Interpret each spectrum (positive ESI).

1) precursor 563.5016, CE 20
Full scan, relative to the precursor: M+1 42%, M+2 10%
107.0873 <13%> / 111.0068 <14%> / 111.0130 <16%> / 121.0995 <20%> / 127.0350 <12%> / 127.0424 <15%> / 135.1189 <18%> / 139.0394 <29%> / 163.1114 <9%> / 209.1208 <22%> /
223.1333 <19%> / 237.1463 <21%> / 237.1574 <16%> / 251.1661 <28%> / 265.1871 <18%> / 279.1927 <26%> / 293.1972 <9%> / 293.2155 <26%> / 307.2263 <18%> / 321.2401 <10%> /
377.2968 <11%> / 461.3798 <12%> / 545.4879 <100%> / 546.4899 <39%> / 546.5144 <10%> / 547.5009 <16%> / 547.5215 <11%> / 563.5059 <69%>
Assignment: Tentative composition C36H67O4+. A better scan would help confirm this. Retention time: 5.7 min.

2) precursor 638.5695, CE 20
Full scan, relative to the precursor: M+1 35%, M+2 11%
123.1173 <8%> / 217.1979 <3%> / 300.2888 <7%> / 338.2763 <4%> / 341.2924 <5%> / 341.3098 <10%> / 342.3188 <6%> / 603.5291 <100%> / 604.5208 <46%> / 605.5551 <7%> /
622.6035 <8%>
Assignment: The ion is C39H76NO5+. A better scan would help confirm this. Retention time: 5.7 min.

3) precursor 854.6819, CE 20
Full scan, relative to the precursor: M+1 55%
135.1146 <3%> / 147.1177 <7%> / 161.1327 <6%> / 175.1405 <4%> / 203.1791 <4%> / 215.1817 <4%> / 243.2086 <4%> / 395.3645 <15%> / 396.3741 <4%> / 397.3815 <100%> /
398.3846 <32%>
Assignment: Likely formula C53H88O7 ([M+NH4]+, ion C53H92NO7+). A better scan would help confirm this. Confidence 0.75. Retention time: 5.7 min.
Annotated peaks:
  m/z 147.1177 C11H15+
  m/z 161.1327 C12H17+
  m/z 397.3815 C29H49+
Chance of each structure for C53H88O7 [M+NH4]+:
  CCC=CCC=CCC=CCCCCCCCC(=O)OCC1OC(OC2CCC3(C)C(=CCC4C3CCC3(C)C(C(C)CCC(CC)C(C)C)CCC43)C2)C(O)C(O)C1O, p=0.30
  not listed, p=0.70

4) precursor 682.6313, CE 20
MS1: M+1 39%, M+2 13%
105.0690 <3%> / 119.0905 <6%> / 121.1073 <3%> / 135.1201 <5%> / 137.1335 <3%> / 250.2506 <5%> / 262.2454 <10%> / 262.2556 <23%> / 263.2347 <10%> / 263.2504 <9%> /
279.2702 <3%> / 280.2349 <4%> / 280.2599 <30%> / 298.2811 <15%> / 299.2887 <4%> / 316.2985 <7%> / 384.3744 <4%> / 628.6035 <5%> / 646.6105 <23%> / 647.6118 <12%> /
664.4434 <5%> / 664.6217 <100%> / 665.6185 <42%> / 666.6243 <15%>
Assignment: The ion is C42H84NO5+. A better scan would help confirm this. Retention time: 5.7 min.

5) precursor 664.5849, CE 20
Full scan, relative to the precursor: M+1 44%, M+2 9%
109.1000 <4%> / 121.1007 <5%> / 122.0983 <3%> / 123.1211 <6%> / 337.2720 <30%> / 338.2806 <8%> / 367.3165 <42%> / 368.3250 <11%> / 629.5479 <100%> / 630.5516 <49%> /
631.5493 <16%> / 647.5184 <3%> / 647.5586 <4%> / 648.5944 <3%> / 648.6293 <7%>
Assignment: The ion is C41H78NO5+. A better scan would help confirm this. Retention time: 5.7 min.

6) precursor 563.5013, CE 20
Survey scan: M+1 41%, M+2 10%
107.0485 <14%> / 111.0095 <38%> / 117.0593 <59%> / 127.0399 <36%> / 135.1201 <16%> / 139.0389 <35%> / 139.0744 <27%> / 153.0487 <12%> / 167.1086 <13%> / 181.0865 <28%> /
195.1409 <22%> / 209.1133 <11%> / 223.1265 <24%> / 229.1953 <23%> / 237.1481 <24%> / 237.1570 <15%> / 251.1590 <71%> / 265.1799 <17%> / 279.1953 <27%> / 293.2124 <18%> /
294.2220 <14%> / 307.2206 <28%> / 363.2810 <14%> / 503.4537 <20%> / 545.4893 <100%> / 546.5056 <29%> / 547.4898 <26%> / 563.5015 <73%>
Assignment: Tentative composition C36H67O4+. A better scan would help confirm this. Retention time: 5.7 min.

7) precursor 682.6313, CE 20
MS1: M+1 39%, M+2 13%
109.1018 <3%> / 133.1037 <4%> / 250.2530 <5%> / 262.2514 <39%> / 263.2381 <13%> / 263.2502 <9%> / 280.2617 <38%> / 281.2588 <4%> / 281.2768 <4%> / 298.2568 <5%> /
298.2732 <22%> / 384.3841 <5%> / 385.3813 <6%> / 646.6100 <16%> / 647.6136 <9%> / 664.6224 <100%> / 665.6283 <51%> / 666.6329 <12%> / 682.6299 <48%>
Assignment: The ion is C42H84NO5+. A better scan would help confirm this. Retention time: 5.7 min.

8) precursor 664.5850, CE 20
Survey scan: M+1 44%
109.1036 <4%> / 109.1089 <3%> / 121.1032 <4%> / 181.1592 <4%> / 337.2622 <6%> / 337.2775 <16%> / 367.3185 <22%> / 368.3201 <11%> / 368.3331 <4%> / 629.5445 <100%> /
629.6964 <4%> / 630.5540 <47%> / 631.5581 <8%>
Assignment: The ion is C41H78NO5+. A better scan would help confirm this. Retention time: 5.7 min.

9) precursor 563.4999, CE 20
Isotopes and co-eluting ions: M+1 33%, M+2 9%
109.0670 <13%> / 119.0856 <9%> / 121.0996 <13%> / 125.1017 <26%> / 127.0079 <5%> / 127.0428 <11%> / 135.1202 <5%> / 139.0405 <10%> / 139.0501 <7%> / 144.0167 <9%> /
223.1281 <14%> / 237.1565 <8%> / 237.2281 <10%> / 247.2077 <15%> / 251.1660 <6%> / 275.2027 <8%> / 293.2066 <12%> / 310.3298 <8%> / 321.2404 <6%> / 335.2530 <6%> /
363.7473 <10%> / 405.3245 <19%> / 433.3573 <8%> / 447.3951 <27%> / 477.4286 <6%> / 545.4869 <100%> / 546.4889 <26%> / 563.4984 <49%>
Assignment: Tentative composition C36H67O4+. A better scan would help confirm this. Retention time: 5.7 min.

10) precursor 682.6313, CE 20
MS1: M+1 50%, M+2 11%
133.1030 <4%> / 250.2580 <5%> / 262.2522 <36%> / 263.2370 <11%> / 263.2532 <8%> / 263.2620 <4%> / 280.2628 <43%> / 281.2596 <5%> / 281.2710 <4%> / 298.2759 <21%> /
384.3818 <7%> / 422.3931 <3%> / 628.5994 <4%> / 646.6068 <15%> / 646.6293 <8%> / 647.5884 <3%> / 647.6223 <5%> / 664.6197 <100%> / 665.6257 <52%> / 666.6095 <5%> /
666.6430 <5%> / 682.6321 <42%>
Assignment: The ion is C42H84NO5+. A better scan would help confirm this. Retention time: 5.7 min.

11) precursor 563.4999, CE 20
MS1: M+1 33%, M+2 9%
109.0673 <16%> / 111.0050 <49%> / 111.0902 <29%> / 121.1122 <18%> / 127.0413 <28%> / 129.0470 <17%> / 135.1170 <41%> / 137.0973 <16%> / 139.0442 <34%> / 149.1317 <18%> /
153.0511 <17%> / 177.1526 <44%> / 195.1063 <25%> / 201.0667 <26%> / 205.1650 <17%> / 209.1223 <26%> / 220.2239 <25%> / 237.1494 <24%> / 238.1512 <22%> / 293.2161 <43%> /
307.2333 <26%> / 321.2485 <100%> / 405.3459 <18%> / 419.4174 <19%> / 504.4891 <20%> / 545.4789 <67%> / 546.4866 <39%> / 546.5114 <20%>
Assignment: Tentative composition C36H67O4+. A better scan would help confirm this. Some main peaks are unassigned, so the spectrum may be mixed. Retention time: 5.7 min.

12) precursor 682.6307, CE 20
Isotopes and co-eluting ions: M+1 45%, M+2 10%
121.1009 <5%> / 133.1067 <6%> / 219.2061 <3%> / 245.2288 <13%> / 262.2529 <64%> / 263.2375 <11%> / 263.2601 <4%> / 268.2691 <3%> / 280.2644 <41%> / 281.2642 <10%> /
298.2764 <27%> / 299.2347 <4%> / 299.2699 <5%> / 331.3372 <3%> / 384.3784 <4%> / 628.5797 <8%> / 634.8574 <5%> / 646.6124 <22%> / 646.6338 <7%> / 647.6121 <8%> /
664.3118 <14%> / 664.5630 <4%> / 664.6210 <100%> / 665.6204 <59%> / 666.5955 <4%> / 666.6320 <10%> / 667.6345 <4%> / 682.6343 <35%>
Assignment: Tentative composition C42H84NO5+. A better scan would help confirm this. Retention time: 5.8 min.

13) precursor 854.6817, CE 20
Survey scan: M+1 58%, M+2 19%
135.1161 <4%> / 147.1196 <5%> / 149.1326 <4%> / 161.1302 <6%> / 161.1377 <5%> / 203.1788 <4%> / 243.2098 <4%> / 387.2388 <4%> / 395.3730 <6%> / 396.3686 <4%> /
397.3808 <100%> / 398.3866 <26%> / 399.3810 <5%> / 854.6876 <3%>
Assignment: The ion is C53H92NO7+. A better scan would help confirm this. Retention time: 5.8 min.

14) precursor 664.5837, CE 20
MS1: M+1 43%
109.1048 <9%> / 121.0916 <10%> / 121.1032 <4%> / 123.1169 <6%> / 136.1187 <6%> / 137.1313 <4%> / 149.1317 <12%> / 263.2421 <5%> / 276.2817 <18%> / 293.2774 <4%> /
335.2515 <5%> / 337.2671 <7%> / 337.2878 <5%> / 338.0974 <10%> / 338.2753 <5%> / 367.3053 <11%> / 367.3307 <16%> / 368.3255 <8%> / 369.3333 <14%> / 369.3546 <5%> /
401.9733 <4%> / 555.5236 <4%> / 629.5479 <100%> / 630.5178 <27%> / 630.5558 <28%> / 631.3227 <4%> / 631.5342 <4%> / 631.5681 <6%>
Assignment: The ion is C41H78NO5+. A better scan would help confirm this. Retention time: 5.8 min.

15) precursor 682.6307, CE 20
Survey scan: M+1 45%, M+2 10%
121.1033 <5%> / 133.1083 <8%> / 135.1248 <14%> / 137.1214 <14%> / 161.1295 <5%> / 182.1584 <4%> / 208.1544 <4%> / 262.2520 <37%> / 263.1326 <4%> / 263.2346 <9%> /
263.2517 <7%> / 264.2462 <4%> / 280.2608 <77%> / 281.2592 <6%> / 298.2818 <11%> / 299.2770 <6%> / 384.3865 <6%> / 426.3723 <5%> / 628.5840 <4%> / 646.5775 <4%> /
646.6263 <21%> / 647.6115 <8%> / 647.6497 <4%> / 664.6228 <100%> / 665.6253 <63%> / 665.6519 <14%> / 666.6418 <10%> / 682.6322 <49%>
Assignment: The ion is C42H84NO5+. A better scan would help confirm this. Retention time: 5.8 min.

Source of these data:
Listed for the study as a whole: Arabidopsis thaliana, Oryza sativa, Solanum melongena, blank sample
Mass spectrometer: Waters XEVO-G2QTOF
Data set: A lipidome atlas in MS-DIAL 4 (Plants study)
